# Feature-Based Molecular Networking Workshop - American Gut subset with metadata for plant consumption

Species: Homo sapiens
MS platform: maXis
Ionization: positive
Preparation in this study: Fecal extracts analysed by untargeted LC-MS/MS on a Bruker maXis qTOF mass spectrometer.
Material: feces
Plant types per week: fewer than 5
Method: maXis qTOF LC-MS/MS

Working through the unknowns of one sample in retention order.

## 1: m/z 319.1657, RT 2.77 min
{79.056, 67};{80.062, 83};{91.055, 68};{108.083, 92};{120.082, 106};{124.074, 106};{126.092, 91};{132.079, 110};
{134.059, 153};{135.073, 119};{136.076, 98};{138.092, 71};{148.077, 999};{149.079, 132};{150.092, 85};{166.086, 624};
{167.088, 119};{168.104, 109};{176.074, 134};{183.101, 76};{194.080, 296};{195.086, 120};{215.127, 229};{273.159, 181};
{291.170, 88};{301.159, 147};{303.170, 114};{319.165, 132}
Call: Likely formula C17H22N2O4 ([M+H]+, ion C17H23N2O4+).
Assigned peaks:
  91.055 C7H7+
  120.082 C8H10N+
  126.092 C7H12NO+
  134.059 C8H8NO+
  136.076 C8H10NO+
  138.092 C8H12NO+
  148.077 C9H10NO+
  150.092 C9H12NO+
  166.086 C9H12NO2+
  183.101 C10H15O3+
  215.127 C11H19O4+
  273.159 C16H21N2O2+
  291.170 C16H23N2O3+
  319.165 C17H23N2O4+ precursor

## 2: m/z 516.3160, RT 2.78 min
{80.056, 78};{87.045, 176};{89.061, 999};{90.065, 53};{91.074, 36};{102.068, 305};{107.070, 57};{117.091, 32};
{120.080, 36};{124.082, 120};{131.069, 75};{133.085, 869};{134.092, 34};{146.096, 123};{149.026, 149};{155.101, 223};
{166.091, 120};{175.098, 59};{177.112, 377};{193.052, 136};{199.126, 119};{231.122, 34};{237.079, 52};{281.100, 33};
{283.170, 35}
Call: Small ions: 107.070 C4H11O3+, 89.061 C4H9O2+, 87.045 C4H7O2+. Commonly read as 89.061 (polyethylene glycol unit), though other structures fit. Formula: undetermined. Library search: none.

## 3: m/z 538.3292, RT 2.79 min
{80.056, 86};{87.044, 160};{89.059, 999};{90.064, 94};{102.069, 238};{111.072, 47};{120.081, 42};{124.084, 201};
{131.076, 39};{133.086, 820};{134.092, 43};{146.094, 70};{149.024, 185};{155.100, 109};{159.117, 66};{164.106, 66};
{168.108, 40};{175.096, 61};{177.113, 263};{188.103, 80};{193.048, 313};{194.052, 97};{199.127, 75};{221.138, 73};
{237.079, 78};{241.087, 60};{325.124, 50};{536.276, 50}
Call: Small ions: 159.117 C12H15+, 89.059 C4H9O2+, 87.044 C4H7O2+. Commonly read as 89.059 (polyethylene glycol unit), though other structures fit. Formula: undetermined. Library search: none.

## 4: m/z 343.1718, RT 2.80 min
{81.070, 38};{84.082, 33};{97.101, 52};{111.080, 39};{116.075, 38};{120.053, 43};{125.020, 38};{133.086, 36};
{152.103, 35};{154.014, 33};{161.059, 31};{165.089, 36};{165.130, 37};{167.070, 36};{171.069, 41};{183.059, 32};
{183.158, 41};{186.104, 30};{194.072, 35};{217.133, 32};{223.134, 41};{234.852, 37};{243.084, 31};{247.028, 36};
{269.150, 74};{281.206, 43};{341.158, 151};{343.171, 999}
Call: Small ions: 154.014 C6H4NO4+, 97.101 C7H13+, 84.082 C5H10N+, 81.070 C6H9+. Commonly read as 84.082 (lysine or pipecolate immonium), though other structures fit. Formula: undetermined. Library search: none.

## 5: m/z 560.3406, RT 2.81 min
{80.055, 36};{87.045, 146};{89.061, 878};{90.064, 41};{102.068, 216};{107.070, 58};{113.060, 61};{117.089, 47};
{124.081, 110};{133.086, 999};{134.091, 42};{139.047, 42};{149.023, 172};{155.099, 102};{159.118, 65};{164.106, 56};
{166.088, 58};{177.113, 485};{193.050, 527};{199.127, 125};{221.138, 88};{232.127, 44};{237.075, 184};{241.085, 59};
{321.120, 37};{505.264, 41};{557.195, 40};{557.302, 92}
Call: Small ions: 159.118 C12H15+, 107.070 C4H11O3+, 89.061 C4H9O2+, 87.045 C4H7O2+. Commonly read as 89.061 (polyethylene glycol unit), though other structures fit. Formula: undetermined. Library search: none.

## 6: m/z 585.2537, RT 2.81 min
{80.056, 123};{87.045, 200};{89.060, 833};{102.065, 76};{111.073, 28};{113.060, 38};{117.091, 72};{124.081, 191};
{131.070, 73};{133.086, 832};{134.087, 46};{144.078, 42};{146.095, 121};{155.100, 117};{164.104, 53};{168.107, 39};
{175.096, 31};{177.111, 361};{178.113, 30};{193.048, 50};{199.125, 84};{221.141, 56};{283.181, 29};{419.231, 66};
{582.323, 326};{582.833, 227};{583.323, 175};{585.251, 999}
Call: Small ions: 102.065 C3H8N3O+, 89.060 C4H9O2+, 87.045 C4H7O2+. Commonly read as 89.060 (polyethylene glycol unit), though other structures fit. Formula: undetermined. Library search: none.

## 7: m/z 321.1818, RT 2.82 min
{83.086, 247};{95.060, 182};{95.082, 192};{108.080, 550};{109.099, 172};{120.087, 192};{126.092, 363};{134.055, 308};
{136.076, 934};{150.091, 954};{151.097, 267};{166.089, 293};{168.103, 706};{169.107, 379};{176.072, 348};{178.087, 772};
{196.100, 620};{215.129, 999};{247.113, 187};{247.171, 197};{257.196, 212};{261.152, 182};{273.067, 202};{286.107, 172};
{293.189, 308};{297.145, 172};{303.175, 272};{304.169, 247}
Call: Tentative composition C17H25N2O4+.

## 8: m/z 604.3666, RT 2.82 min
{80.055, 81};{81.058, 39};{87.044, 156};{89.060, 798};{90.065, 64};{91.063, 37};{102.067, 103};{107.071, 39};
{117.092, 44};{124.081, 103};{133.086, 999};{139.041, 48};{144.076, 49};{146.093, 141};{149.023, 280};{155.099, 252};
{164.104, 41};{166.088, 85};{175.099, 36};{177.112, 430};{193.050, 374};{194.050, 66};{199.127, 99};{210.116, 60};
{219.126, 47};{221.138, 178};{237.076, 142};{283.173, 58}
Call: Small ions: 166.088 C9H12NO2+, 89.060 C4H9O2+, 87.044 C4H7O2+. Commonly read as 89.060 (polyethylene glycol unit), though other structures fit. Formula: undetermined. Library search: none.

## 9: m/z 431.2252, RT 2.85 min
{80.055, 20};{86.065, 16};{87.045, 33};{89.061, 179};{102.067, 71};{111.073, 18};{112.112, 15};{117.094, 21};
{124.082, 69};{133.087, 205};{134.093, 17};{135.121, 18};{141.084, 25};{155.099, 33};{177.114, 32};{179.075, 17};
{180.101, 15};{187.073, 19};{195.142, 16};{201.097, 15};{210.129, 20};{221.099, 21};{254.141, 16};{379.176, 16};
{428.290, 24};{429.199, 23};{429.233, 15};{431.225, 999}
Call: Small ions: 133.087 C6H13O3+, 112.112 C7H14N+, 89.061 C4H9O2+, 87.045 C4H7O2+. Commonly read as 133.087 (polyethylene glycol unit), 89.061 (polyethylene glycol unit), though other structures fit. Formula: undetermined. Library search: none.

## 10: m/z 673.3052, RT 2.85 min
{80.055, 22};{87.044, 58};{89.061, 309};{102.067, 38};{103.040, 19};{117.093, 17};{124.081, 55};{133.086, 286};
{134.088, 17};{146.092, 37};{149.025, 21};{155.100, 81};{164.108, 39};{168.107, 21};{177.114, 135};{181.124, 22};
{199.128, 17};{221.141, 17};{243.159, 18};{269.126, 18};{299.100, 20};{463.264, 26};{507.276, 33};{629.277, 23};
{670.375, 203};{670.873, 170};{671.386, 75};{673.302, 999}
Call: Likely formula C30H50O15 ([M+Na]+, ion C30H50NaO15+).
Assigned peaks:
  87.044 C4H7O2+
  89.061 C4H9O2+
  103.040 C4H7O3+
  133.086 C6H13O3+
  177.114 C8H17O4+
  181.124 C11H17O2+
  221.141 C10H21O5+
  629.277 C28H46NaO14+
  673.302 C30H50NaO15+ precursor

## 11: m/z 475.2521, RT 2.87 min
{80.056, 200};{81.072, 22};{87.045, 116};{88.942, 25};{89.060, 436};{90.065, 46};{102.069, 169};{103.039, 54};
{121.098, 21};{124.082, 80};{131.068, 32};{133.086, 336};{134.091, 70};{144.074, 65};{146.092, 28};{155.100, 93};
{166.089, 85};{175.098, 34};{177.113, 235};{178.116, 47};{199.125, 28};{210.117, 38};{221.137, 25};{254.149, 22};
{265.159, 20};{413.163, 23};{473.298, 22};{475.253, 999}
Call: Small ions: 146.092 C5H12N3O2+, 103.039 C4H7O3+, 89.060 C4H9O2+, 87.045 C4H7O2+. Commonly read as 89.060 (polyethylene glycol unit), though other structures fit. Formula: undetermined. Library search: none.

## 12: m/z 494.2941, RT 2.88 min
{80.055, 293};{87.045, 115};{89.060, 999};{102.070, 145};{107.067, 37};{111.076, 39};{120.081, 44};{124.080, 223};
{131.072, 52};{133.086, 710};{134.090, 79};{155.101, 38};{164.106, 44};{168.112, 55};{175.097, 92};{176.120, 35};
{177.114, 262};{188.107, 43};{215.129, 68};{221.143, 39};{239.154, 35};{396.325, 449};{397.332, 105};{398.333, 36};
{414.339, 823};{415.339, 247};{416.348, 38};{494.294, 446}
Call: Likely formula C27H43NO5S ([M+H]+, ion C27H44NO5S+).
Assigned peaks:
  87.045 C4H7O2+
  120.081 C8H10N+
  175.097 C8H15O4+
  188.107 C12H14NO+
  215.129 C11H19O4+
  396.325 C27H42NO+
  414.339 C27H44NO2+
  494.294 C27H44NO5S+ precursor

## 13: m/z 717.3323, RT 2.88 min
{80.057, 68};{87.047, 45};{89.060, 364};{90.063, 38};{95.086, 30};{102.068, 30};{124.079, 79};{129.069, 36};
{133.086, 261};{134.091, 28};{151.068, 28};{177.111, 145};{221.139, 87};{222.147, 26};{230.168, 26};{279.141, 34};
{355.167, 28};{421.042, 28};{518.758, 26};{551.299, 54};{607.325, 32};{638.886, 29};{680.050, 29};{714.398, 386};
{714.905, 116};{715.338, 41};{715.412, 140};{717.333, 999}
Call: Small ions: 95.086 C7H11+, 89.060 C4H9O2+. Commonly read as 89.060 (polyethylene glycol unit), though other structures fit. Formula: undetermined. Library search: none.

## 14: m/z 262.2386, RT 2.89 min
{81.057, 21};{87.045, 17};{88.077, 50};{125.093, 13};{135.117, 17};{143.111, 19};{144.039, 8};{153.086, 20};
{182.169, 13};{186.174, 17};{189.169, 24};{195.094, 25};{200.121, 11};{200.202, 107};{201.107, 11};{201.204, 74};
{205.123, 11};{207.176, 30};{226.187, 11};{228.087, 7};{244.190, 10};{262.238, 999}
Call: Small ions: 88.077 C4H10NO+. Formula: undetermined. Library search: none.

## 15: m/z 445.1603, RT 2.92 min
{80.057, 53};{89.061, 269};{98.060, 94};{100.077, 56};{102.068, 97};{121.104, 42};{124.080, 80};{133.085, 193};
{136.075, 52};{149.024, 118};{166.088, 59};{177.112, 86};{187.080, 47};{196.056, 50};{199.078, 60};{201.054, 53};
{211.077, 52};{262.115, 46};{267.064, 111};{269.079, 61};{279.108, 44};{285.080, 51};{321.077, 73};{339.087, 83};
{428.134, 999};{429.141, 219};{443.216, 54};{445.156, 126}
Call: Tentative composition C22H25N2O8+.
Ranked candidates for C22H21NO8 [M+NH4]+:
  O=C(O)CC1CC2c3cc(NC(=O)c4ccc5c(c4)OCO5)ccc3OC2C(CO)O1 14%
  not listed 86%
Assigned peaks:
  89.061 C4H9O2+
  98.060 C5H8NO+
  100.077 C5H10NO+
  136.075 C8H10NO+
  149.024 C8H5O3+
  166.088 C9H12NO2+
  177.112 C8H17O4+
  201.054 C12H9O3+
  211.077 C14H11O2+
  267.064 C11H11N2O6+
  269.079 C11H13N2O6+
  279.108 C11H19O8+
  321.077 C19H13O5+
  339.087 C19H15O6+
  428.134 C22H22NO8+
  429.141 C22H23NO8+•
